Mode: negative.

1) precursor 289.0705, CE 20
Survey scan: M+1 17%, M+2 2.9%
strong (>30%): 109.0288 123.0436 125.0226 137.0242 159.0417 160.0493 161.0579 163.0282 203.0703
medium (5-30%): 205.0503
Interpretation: Ion formula C15H13O6-; adduct and structure open. This scan alone may not settle the call. Much of the strong signal is not assigned to this ion. Retention time: 15 s.

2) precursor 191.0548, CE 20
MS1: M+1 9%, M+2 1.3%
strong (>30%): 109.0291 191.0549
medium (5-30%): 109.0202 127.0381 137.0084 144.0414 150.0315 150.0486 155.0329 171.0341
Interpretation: Ion formula C7H11O6-; adduct and structure open. Possibly formed in the source. Retention time: 18 s.

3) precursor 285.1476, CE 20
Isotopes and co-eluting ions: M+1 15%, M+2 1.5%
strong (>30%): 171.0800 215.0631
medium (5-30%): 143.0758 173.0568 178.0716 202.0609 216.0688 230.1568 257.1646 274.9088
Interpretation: Ion formula probably C18H21O3-. This scan alone may not settle the call. Much of the strong signal is not assigned to this ion. Retention time: 70 s.

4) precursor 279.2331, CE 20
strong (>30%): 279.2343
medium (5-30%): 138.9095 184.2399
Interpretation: Ion formula C18H31O2-; adduct and structure open. This scan alone may not settle the call. Retention time: 162 s.

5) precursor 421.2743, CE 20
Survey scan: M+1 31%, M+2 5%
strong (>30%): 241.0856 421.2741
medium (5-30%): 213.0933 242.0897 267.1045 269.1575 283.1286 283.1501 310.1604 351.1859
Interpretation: Ion formula probably C28H37O3-. Retention time: 180 s.

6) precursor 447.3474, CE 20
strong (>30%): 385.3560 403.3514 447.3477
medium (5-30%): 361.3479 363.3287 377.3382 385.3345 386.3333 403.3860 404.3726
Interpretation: Ion formula C28H47O4-; adduct and structure open. Retention time: 195 s.

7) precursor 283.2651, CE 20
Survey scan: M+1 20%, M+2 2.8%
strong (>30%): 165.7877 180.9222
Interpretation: Ion formula probably C18H35O2-. This scan alone may not settle the call. Retention time: 200 s.

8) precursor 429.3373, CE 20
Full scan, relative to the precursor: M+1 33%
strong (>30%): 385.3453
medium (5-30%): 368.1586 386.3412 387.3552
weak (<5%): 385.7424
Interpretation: Formula candidates: C28H45O3- (39% of fragment height). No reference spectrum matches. Retention time: 208 s.

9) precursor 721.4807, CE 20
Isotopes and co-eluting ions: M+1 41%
strong (>30%): 277.2160 [C18H29O2-] 278.2212 279.2335 [C18H31O2-]
medium (5-30%): 125.0007 [C2H6O4P-] 181.0287 280.2317
weak (<5%): 277.2688 281.2278 282.2565
Interpretation: Ion C41H70O8P-, likely [M-H]- of C41H71O8P; structure open. Likely class: Glycerophospholipids. Retention time: 224 s.
Candidates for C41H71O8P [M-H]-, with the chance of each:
- CCC=CCC=CCC=CCCCCCCCC(=O)OC(COC(=O)CCCCCCCC=CCC=CCCCCC)COP(=O)(O)OCC, p=0.30
- CCC=CCC=CCC=CCCCCCCCC(=O)OC(COC(=O)CCCCCCCC=CCC=CCCCCCC)COP(=O)(O)OC, p=0.08
- something else, p=0.62

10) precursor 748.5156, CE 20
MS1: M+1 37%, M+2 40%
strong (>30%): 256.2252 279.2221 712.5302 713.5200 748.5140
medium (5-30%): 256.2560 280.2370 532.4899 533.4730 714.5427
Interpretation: Ion formula C40H75ClNO9-; adduct and structure open. This ion alone may not settle the call. Retention time: 229 s.

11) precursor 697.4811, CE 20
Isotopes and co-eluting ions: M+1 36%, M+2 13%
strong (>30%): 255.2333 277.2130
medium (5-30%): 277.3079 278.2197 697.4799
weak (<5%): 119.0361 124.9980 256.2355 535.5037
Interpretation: Ion formula probably C39H70O8P-. This ion alone may not settle the call. Much of the strong signal is not assigned to this ion. Retention time: 234 s.

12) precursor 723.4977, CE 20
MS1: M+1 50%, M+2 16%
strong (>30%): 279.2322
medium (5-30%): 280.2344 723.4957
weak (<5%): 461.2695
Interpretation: Formula: undetermined. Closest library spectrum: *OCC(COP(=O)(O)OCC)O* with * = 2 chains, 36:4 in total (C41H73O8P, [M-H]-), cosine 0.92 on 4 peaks; too weak to name it. Retention time: 235 s.

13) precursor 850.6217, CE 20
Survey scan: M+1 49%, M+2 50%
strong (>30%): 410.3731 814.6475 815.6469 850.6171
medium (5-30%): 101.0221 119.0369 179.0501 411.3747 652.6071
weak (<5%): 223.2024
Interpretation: Ion formula C46H89ClNO10-; adduct and structure open. This scan alone may not settle the call. Retention time: 289 s.

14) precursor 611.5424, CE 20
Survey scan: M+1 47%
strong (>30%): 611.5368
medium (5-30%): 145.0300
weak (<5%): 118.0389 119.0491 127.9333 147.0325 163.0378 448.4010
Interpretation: Ion formula C41H71O3-; adduct and structure open. This scan alone may not settle the call. Retention time: 445 s.

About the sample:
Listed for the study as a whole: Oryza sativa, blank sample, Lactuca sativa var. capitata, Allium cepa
Mass spectrometer: Waters Xevo G2 Q-Tof
Sample metadata: organism: Lindera praecox; tissue: fruit
Project: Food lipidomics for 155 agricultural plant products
